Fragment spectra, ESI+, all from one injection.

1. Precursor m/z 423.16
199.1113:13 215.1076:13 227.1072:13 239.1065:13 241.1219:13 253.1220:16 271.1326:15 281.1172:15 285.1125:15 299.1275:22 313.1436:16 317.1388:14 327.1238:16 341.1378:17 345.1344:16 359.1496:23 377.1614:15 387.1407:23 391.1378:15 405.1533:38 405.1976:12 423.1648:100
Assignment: Likely calcium adduct ion: CaC16H33NO7S+. This scan alone may not settle the call. Confidence 0.80. tR 5.3 min.

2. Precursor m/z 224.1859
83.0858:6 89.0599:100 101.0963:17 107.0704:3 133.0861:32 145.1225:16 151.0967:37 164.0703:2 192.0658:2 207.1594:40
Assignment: Fragments with one fitting formula: 151.0967 C6H15O4+. tR 5.3 min.

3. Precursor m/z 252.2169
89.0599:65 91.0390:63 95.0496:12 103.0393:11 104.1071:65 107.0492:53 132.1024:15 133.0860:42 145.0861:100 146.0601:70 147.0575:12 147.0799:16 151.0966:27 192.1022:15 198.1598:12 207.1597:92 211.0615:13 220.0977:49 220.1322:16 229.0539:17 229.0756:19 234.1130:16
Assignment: Fragments with one fitting formula: 151.0966 C6H15O4+, 104.1071 C5H14NO+. Often a marker: 104.1071 (choline); isomers are possible. tR 5.3 min.

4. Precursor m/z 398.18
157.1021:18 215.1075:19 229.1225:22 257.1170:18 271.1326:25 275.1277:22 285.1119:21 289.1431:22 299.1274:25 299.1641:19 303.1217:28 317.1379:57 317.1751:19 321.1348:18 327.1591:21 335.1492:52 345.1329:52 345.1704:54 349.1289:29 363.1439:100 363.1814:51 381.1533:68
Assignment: Unknown. tR 5.4 min.

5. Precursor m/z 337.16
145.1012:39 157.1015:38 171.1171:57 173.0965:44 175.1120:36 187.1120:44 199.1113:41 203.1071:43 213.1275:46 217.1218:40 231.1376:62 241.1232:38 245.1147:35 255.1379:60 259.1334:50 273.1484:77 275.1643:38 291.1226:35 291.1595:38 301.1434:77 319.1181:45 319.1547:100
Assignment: Likely calcium adduct ion: CaC13H31NO4S+. Confidence 0.70. tR 5.4 min.

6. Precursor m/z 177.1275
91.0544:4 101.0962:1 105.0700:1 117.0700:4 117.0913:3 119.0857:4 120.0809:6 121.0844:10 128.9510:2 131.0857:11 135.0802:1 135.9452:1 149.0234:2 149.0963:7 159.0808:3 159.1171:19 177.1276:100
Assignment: Fragments with one fitting formula: 159.1171 C12H15+, 149.0963 C10H13O+, 131.0857 C10H11+, 120.0809 C8H10N+, 119.0857 C9H11+, 117.0700 C9H9+, 105.0700 C8H9+, 91.0544 C7H7+. Often a marker: 120.0809 (phenylalanine immonium), 91.0544 (benzyl or tropylium); isomers are possible. tR 5.4 min.

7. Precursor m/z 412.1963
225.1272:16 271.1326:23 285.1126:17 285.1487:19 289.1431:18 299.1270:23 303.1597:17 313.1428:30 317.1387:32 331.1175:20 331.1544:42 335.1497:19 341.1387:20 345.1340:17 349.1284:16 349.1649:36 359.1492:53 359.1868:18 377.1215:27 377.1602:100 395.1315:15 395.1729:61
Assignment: Unassigned. tR 5.4 min.

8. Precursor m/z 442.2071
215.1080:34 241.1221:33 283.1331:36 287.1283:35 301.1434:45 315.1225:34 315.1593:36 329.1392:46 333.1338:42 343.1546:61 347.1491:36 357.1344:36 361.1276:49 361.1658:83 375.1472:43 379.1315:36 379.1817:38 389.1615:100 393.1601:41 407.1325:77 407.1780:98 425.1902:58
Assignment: Unassigned. tR 5.5 min.

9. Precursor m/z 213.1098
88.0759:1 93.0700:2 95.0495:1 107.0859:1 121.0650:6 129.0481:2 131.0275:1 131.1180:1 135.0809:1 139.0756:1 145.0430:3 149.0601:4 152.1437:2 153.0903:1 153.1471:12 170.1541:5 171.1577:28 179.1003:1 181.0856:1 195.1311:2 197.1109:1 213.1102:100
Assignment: Fragments with one fitting formula: 131.1180 C6H15N2O+. tR 5.5 min.

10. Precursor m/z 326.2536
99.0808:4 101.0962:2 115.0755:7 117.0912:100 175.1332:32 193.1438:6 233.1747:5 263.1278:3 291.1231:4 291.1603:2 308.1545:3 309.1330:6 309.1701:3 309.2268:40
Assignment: Fragments with one fitting formula: 117.0912 C6H13O2+, 115.0755 C6H11O2+. tR 5.5 min.

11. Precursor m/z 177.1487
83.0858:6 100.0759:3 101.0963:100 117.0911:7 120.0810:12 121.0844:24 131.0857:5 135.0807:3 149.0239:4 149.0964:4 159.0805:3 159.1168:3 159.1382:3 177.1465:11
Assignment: Fragments with one fitting formula: 117.0911 C6H13O2+, 101.0963 C6H13O+. tR 5.5 min.

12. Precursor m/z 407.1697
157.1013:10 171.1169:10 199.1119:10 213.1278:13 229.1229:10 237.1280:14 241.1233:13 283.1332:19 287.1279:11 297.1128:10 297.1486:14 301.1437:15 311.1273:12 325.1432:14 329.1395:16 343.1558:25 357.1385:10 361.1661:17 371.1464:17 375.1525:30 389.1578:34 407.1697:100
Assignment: Fragments with one fitting formula: 171.1169 C13H15+, 157.1013 C12H13+. tR 5.5 min.

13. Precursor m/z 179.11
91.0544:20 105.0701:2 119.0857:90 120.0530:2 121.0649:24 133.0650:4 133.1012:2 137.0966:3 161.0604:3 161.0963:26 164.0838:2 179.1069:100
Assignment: Unknown. tR 5.6 min.

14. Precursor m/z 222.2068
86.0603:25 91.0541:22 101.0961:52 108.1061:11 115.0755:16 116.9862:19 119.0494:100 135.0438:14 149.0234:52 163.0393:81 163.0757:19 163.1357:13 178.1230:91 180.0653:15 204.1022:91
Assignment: Unknown. tR 5.6 min.

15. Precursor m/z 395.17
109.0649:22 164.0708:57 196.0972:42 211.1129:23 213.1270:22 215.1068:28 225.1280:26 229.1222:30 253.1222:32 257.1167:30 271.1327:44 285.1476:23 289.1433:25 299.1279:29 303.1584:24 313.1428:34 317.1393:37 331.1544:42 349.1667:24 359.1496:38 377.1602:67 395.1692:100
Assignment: Fragments with one fitting formula: 109.0649 C7H9O+. tR 5.6 min.

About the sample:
Source given for the study: environmental samples
Acquired on: Q Exactive
Study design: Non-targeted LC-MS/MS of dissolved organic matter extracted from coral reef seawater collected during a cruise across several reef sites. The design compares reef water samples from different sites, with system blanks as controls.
Extract: PPL solid phase extraction
Material: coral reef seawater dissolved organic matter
Setting: coral reef
Study: Coral Reef DOM - HRAMP
